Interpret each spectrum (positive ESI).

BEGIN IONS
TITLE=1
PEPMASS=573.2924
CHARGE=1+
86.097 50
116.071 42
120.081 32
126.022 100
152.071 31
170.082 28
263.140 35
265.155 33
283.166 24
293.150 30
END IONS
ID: Fragments with one fitting formula: 120.081 C8H10N+, 116.071 C5H10NO2+, 86.097 C5H12N+. It comes off at 3.4 min.

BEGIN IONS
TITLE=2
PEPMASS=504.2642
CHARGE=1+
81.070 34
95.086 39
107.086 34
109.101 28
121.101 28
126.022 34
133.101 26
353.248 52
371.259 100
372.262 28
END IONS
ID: Composition C24H42NO8S+; not identified further. Class: Steroids and steroid derivatives. Estimated probability 0.99. It comes off at 3.5 min.

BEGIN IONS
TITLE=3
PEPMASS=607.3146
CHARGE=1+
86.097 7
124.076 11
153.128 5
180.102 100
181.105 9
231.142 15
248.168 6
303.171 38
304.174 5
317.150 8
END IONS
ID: Ion C33H43N4O7+, likely [M+H]+ of C33H42N4O7; structure open. Class: Tetrapyrroles and derivatives. Estimated probability 0.86. It comes off at 3.5 min.

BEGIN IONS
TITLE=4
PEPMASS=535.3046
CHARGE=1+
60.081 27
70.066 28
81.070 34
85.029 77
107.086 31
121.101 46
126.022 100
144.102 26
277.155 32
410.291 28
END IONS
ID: Ion C25H47N2O8S+, likely [M+H]+ of C25H46N2O8S; structure open. Estimated probability 0.79. It comes off at 3.5 min.
Ranked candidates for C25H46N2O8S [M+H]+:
  C[N+](C)(C)CC(CC(=O)[O-])OC(=O)CCCCCCCC=CCCCCCC(=O)NCCS(=O)(=O)O (in silico) 0.18
  none of these 0.82

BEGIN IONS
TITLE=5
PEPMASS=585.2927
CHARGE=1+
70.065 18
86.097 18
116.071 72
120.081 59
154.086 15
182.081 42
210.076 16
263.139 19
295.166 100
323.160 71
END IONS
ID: Ion C30H41N4O8+, likely [M+H]+ of C30H40N4O8; structure open. Estimated probability 0.76. It comes off at 3.5 min.

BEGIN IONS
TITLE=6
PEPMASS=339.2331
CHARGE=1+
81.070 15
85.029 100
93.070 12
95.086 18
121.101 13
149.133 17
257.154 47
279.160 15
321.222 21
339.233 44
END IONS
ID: Precursor loses H2O to 321.222. Tentative composition C23H31O2+. This ion alone may not settle the call. Estimated probability 0.71. It comes off at 3.6 min.

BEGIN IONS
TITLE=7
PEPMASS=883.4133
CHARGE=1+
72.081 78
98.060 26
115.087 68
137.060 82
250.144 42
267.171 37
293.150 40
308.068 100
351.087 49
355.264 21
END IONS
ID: Fragments with one fitting formula: 137.060 C8H9O2+, 115.087 C5H11N2O+, 72.081 C4H10N+. It comes off at 3.6 min.

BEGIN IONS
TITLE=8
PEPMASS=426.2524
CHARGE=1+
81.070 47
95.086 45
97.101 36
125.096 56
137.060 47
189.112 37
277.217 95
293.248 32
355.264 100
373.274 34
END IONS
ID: Fragments with one fitting formula: 137.060 C8H9O2+, 125.096 C8H13O+, 81.070 C6H9+. It comes off at 3.6 min.

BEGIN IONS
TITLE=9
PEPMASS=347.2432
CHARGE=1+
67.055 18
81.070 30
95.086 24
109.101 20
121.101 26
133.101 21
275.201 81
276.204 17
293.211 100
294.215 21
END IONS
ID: Precursor loses 3 H2O to 293.211. Ion C18H35O6+, likely [M+H]+ of C18H34O6; structure open. Class: Fatty Acyls. Estimated probability 1.00. It comes off at 3.6 min.
Ranked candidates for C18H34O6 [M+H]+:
  Phloionic acid, O=C(O)CCCCCCCC(O)C(O)CCCCCCCC(=O)O 0.30
  none of these 0.70

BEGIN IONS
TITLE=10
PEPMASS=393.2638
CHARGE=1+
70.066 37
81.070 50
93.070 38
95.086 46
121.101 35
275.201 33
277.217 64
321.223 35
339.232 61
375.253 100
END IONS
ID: Precursor loses H2O to 375.253, 3 H2O to 339.232. Fragments with one fitting formula: 95.086 C7H11+, 93.070 C7H9+, 81.070 C6H9+. It comes off at 3.6 min.

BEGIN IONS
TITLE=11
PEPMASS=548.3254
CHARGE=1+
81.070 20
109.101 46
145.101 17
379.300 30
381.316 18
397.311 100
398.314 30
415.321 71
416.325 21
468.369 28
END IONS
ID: Precursor loses SO3 to 468.369. Composition C27H50NO8S+; not identified further. A better scan would help confirm this. It comes off at 3.6 min.

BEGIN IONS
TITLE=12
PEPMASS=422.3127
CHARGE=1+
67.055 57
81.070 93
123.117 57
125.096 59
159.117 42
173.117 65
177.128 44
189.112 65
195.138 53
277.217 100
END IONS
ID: Main product ions: 277.217 C18H29O2+, 81.070 C6H9+. Probably MG 18:1;O3, C21H40O7, as [M+NH4]+. Estimated probability 0.84. It comes off at 3.6 min.

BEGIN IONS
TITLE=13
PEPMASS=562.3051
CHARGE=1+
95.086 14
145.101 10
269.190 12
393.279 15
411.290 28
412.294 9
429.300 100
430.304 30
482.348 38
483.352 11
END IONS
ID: Precursor loses SO3 to 482.348. Tentative composition C27H48NO9S+. It comes off at 3.6 min.

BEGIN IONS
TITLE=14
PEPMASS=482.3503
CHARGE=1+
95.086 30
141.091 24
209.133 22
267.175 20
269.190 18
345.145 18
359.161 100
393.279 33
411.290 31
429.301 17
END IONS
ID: Ion C27H48NO6+, likely [M+NH4]+ of C27H44O6; structure open. A better scan would help confirm this. Estimated probability 0.77. It comes off at 3.6 min.

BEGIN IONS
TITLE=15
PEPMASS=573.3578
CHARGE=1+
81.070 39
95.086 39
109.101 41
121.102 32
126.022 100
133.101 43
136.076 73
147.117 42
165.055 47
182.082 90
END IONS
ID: Tentative composition C29H53N2O7S+. Estimated probability 0.50. It comes off at 3.7 min.

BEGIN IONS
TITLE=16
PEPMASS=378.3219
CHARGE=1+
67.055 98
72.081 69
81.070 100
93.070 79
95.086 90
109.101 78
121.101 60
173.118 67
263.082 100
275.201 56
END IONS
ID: Fragments with one fitting formula: 95.086 C7H11+, 81.070 C6H9+, 67.055 C5H7+. It comes off at 3.7 min.

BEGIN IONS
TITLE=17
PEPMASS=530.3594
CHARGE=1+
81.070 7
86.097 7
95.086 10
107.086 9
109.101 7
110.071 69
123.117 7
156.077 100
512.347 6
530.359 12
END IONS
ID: Ion C30H48N3O5+, likely [M+H]+ of C30H47N3O5; structure open. A better scan would help confirm this. Estimated probability 0.80. It comes off at 3.7 min.

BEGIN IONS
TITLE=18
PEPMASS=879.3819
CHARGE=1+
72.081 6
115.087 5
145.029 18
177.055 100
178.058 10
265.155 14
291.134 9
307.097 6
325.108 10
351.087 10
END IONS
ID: Tentative composition C48H55N4O12+. Estimated probability 0.89. It comes off at 3.7 min.

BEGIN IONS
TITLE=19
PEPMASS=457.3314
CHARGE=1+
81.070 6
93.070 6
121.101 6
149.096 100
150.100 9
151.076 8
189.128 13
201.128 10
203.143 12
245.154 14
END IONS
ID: Tentative composition C29H45O4+. Estimated probability 0.78. It comes off at 3.7 min.

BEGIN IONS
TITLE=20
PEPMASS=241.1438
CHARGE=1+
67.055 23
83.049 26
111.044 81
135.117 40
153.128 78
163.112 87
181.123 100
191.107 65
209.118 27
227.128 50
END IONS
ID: Precursor loses CH4O to 209.118, C2H4O2 to 181.123. Ion C13H21O4+, likely [M+H]+ of C13H20O4; structure open. Estimated probability 0.71. It comes off at 3.7 min.
Ranked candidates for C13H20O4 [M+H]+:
  methyl 7-(3-hydroxy-5-oxocyclopenten-1-yl)heptanoate, COC(=O)CCCCCCC1=CC(O)CC1=O 0.09
  methyl 7-(2,5-dioxocyclopentyl)heptanoate, COC(=O)CCCCCCC1C(=O)CCC1=O 0.09
  methyl 7-(2-methyl-5-oxo-2H-furan-4-yl)heptanoate, COC(=O)CCCCCCC1=CC(C)OC1=O 0.04
  methyl 7-(4-hydroxy-5-oxocyclopenten-1-yl)heptanoate, COC(=O)CCCCCCC1=CCC(O)C1=O 0.04
  none of these 0.74

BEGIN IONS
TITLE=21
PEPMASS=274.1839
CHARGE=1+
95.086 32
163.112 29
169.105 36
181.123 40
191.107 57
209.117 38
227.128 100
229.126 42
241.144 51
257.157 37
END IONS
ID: Precursor loses NH3 to 257.157, C2H7N to 229.126. Composition C14H28NO2S+; not identified further. A better scan would help confirm this. Estimated probability 0.91. It comes off at 3.7 min.

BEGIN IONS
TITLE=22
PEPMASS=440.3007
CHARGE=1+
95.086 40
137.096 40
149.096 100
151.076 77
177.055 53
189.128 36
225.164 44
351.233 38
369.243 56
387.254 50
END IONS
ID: Ion C24H42NO6+, likely [M+NH4]+ of C24H38O6; structure open. Class: Steroids and steroid derivatives. A better scan would help confirm this. Estimated probability 0.77. It comes off at 3.8 min.

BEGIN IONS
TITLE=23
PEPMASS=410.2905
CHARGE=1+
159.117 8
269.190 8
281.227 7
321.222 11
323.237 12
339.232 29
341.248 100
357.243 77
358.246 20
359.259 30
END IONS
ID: Ion C23H40NO5+, likely [M+NH4]+ of C23H36O5; structure open. It comes off at 3.8 min.

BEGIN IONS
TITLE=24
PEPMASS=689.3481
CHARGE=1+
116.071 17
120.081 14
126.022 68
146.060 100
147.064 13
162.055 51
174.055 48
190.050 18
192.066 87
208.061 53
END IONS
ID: Fragments with one fitting formula: 120.081 C8H10N+, 116.071 C5H10NO2+. It comes off at 3.8 min.

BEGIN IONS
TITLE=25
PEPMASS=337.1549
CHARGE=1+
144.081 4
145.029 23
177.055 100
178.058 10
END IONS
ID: Assigned ions: 177.055 C10H9O3+, 145.029 C9H5O2+. Likely COc1cc(C=CC(=O)NCCc2c[nH]c3ccccc23)ccc1O (C20H20N2O3, [M+H]+). Estimated probability 0.76. It comes off at 3.8 min.
Ranked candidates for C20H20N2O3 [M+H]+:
  COc1cc(C=CC(=O)NCCc2c[nH]c3ccccc23)ccc1O 0.76
  none of these 0.24

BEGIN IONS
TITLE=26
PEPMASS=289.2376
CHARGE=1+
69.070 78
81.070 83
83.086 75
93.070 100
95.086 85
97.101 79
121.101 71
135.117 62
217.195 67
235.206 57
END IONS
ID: Precursor loses 3 H2O to 235.206. Assigned ions: 97.101 C7H13+, 95.086 C7H11+, 93.070 C7H9+, 83.086 C6H11+, 81.070 C6H9+, 69.070 C5H9+. Ion C16H33O4+, likely [M+H]+ of C16H32O4; structure open. Class: Fatty Acyls. Estimated probability 1.00. It comes off at 3.8 min.
Ranked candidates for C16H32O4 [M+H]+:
  10,16-dihydroxyhexadecanoic acid, O=C(O)CCCCCCCCC(O)CCCCCCO 0.13
  9,16-dihydroxy-palmitic acid, O=C(O)CCCCCCCC(O)CCCCCCCO 0.05
  11,16-dihydroxyhexadecanoic acid, O=C(O)CCCCCCCCCC(O)CCCCCO 0.03
  none of these 0.79

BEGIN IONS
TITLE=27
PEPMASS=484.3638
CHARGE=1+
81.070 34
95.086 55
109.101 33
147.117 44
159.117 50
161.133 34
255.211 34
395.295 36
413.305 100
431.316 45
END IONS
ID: Fragments: 413.305 C27H41O3+, 159.117 C12H15+, 95.086 C7H11+. Ion C27H50NO6+, likely [M+NH4]+ of C27H46O6; structure open. Class: Steroids and steroid derivatives. Estimated probability 0.93. It comes off at 3.8 min.
Ranked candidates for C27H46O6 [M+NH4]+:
  CC(CCC(O)C(C)C(=O)O)C1CCC2C3C(O)CC4CC(O)CCC4(C)C3CC(O)C12C 0.16
  CC(CCCC(CO)C(=O)O)C1CCC2C3C(O)CC4CC(O)CCC4(C)C3CC(O)C12C 0.15
  CC(CC(O)CC(C)C1CCC2C3C(O)CC4CC(O)CCC4(C)C3CC(O)C12C)C(=O)O 0.09
  CC(CCCC(C)C1CCC2C3C(O)C(O)C4CC(O)CCC4(C)C3CC(O)C12C)C(=O)O 0.04
  CC(CCC(O)C(C)C1CCC2C3C(O)CC4CC(O)CCC4(C)C3CC(O)C12C)C(=O)O 0.03
  none of these 0.53

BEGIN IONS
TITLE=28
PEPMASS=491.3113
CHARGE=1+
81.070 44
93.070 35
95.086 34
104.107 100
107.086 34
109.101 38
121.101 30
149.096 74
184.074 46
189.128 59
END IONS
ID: Fragments with one fitting formula: 149.096 C10H13O+, 104.107 C5H14NO+, 81.070 C6H9+. Formula candidates: C27H43N2O6+, score 0.31. It comes off at 3.9 min.

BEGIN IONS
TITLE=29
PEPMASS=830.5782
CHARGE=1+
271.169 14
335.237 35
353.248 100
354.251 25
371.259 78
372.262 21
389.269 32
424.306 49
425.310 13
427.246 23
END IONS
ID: Tentative composition C48H80NO10+. This ion alone may not settle the call. Estimated probability 0.90. It comes off at 3.9 min.

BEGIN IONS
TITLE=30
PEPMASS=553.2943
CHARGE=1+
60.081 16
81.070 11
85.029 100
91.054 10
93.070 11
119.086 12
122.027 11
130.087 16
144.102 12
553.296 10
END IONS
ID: Formula candidates: C28H45N2O7S+, score 0.55. Under C28H45N2O7S+: assigned ions: 130.087 C6H12NO2+, 85.029 C4H5O2+, 60.081 C3H10N+. It comes off at 3.9 min.

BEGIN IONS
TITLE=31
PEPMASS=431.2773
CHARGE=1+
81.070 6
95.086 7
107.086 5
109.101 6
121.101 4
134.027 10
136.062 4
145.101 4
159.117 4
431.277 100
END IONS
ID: Ion C24H40NaO5+, likely [M+Na]+ of C24H40O5; structure open. Class: Steroids and steroid derivatives. Estimated probability 0.93. It comes off at 3.9 min.

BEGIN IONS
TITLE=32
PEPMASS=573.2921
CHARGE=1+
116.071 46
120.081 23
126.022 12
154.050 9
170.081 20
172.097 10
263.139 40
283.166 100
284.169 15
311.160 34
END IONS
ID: Fragments with one fitting formula: 170.081 C8H12NO3+, 120.081 C8H10N+, 116.071 C5H10NO2+. Formula candidates: C29H41N4O8+, score 0.20. It comes off at 3.9 min.

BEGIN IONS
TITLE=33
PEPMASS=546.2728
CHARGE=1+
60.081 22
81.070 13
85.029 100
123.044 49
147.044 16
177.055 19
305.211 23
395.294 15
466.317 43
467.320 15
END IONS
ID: Precursor loses SO3 to 466.317. Fragments with one fitting formula: 123.044 C7H7O2+, 85.029 C4H5O2+, 60.081 C3H10N+. Formula candidates: C26H44NO9S+, score 0.19. It comes off at 4.0 min.

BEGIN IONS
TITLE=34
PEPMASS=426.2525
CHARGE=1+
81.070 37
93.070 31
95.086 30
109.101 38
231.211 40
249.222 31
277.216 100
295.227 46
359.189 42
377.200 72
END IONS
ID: Fragment formulas: 377.200 C18H33O6S+, 359.189 C18H31O5S+, 295.227 C18H31O3+, 277.216 C18H29O2+, 231.211 C17H27+, 109.101 C8H13+. Ion C19H40NO7S+, likely [M+NH4]+ of C19H36O7S; structure open. Estimated probability 0.76. It comes off at 4.0 min.

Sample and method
Sample origin: Mus musculus
Instrument: Q Exactive
Material: feces
Method: C18 positive mode DDA Q Exactive
Title: Maternal Infant Mouse Antibiotics
